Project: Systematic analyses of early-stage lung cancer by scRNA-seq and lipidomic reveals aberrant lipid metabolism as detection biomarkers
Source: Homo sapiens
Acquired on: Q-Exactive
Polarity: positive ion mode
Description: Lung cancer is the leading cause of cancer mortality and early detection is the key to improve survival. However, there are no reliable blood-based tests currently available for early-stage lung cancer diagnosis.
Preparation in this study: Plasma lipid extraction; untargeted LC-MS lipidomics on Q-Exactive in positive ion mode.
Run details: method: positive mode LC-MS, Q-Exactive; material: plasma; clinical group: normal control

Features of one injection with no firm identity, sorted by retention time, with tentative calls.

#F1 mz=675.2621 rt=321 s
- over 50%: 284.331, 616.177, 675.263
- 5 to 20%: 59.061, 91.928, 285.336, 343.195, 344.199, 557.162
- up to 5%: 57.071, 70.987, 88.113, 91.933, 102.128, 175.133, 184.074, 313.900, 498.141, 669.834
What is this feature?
Ion formula probably C33H50KO8P2+. This ion alone may not settle the call.

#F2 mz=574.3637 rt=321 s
- over 50%: 104.108 [C5H14NO+]
- 20 to 50%: 86.097 [C5H12N+], 116.144 [C7H18N+], 258.110, 542.338 [C27H54KNO5P+]
- 5 to 20%: 59.061, 60.082 [C3H10N+], 91.932, 125.000, 184.073, 533.456, 574.362 [C28H58KNO6P+ (precursor)]
- up to 5%: 81.071, 88.113, 105.111, 181.026, 543.341
Annotation?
Ion formula probably C28H58KNO6P+. Confidence 0.68.

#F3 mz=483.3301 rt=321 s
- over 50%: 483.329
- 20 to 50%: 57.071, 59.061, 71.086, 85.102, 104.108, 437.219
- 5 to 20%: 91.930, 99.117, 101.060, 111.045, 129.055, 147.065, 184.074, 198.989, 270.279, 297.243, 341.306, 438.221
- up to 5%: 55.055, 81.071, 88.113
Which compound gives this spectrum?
Fragments with one fitting formula: 104.108 C5H14NO+, 99.117 C7H15+, 88.113 C5H14N+, 85.102 C6H13+, 81.071 C6H9+, 71.086 C5H11+, 59.061 C2H7N2+, 57.071 C4H9+, 55.055 C4H7+. Possible markers: 104.108 (choline).

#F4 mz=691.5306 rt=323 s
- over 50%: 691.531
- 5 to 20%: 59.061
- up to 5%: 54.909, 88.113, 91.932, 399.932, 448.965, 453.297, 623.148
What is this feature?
Fragments with one fitting formula: 88.113 C5H14N+, 59.061 C2H7N2+.

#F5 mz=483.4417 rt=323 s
- over 50%: 57.071 [C4H9+], 59.061, 71.086 [C5H11+], 85.102 [C6H13+], 104.108
- 20 to 50%: 91.930, 101.060 [C5H9O2+], 111.045 [C6H7O2+], 129.055 [C6H9O3+], 147.065 [C6H11O4+], 270.279, 437.222
- 5 to 20%: 83.086 [C6H11+], 86.097, 88.113, 89.060, 99.118 [C7H15+], 102.128, 156.011, 297.243 [C18H33O3+], 341.306 [C21H41O3+], 425.216
What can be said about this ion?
Likely formula C30H58O4 ([M+H]+, ion C30H59O4+). Class: Fatty Acyls. Confidence 0.91.
Chance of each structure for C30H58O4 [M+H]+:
  9% bis(10-methylundecyl) hexanedioate, CC(C)CCCCCCCCCOC(=O)CCCCC(=O)OCCCCCCCCCC(C)C
  8% didodecyl hexanedioate, CCCCCCCCCCCCOC(=O)CCCCC(=O)OCCCCCCCCCCCC
  4% bis(2-ethyldecyl) hexanedioate, CCCCCCCCC(CC)COC(=O)CCCCC(=O)OCC(CC)CCCCCCCC
  3% bis(2-butyloctyl) hexanedioate, CCCCCCC(CCCC)COC(=O)CCCCC(=O)OCC(CCCC)CCCCCC
  76% something else

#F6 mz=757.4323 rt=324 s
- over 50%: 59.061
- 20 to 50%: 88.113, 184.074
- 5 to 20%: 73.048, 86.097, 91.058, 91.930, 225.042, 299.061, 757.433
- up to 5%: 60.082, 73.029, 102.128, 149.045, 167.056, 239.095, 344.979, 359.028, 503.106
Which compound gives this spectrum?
Fragments with one fitting formula: 88.113 C5H14N+, 86.097 C5H12N+, 59.061 C2H7N2+.

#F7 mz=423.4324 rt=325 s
- over 50%: 88.113 [C5H14N+]
- 20 to 50%: 84.082 [C5H10N+], 423.432 [C27H55N2O+ (precursor)]
- 5 to 20%: 58.066 [C3H8N+], 123.117 [C9H15+]
- up to 5%: 81.071, 91.931
Best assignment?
[M+H]+ of C27H54N2O; probably N-(2,2,6,6-tetramethylpiperidin-4-yl)octadecanamide, CCCCCCCCCCCCCCCCCC(=O)NC1CC(C)(C)NC(C)(C)C1 or a near isomer. Confidence 0.74.
Chance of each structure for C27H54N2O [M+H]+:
  74% N-(2,2,6,6-tetramethylpiperidin-4-yl)octadecanamide, CCCCCCCCCCCCCCCCCC(=O)NC1CC(C)(C)NC(C)(C)C1
  26% something else

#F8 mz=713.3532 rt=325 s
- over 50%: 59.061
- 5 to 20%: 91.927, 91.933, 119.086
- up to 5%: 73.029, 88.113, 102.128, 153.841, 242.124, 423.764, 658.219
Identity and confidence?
Fragments with one fitting formula: 119.086 C9H11+, 59.061 C2H7N2+.

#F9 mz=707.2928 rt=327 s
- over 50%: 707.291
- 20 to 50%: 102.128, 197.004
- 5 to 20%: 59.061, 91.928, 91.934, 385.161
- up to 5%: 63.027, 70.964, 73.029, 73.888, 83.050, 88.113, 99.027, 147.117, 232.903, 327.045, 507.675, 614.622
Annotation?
Tentative formulas, best first: C37H47N4O6S2+ (70% of fragment height). Fragments with one fitting formula: 147.117 C11H15+, 102.128 C6H16N+, 88.113 C5H14N+, 73.029 C3H5O2+, 59.061 C2H7N2+.

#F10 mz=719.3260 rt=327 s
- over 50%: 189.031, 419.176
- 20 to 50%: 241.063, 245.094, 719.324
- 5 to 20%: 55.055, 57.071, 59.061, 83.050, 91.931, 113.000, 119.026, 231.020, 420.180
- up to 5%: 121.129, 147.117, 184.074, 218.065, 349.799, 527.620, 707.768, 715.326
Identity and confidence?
Fragments with one fitting formula: 59.061 C2H7N2+, 57.071 C4H9+, 55.055 C4H7+.

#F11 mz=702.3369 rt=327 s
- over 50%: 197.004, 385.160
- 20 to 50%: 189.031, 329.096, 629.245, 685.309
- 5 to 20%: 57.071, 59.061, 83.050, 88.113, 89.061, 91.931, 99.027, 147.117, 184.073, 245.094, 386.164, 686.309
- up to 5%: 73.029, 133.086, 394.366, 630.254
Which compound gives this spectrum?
Tentative formulas, best first: C40H52N3O4S2+ (96% of fragment height); C39H48N3O9+ (89% of fragment height). Under C40H52N3O4S2+: peaks explained: 686.309 C39H48N3O4S2+, 630.254 C35H40N3O4S2+, 245.094 C13H13N2O3+, 197.004 C7H5N2O3S+, 189.031 C9H5N2O3+, 147.117 C11H15+, 99.027 C5H7S+, 88.113 C5H14N+, 83.050 C5H7O+, 73.029 C3H5O2+, 59.061 C2H7N2+, 57.071 C4H9+.

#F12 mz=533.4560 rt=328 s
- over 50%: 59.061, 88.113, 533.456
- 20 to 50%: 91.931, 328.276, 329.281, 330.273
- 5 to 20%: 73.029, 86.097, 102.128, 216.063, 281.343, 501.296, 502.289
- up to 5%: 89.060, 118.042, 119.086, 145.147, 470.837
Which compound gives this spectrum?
Fragments with one fitting formula: 119.086 C9H11+, 102.128 C6H16N+, 89.060 C4H9O2+, 88.113 C5H14N+, 86.097 C5H12N+, 73.029 C3H5O2+, 59.061 C2H7N2+.

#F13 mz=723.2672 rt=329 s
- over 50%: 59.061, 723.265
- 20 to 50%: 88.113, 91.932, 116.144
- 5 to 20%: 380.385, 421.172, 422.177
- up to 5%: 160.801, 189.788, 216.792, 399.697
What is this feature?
Fragments with one fitting formula: 116.144 C7H18N+, 88.113 C5H14N+, 59.061 C2H7N2+.

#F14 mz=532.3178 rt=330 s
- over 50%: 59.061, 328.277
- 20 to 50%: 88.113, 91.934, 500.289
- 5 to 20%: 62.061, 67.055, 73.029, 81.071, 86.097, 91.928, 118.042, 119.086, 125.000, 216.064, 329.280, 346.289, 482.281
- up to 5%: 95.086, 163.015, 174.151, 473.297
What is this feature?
Fragments with one fitting formula: 88.113 C5H14N+, 86.097 C5H12N+, 81.071 C6H9+, 73.029 C3H5O2+, 67.055 C5H7+, 62.061 C2H8NO+, 59.061 C2H7N2+. Possible markers: 86.097 (leucine or isoleucine immonium).

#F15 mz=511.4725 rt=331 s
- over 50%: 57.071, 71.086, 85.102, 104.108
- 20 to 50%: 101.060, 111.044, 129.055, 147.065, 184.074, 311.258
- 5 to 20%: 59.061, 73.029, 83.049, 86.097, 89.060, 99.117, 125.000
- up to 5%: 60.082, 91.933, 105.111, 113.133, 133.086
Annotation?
Fragments with one fitting formula: 104.108 C5H14NO+, 99.117 C7H15+, 89.060 C4H9O2+, 86.097 C5H12N+, 85.102 C6H13+, 73.029 C3H5O2+, 71.086 C5H11+, 59.061 C2H7N2+, 57.071 C4H9+. Possible markers: 104.108 (choline).
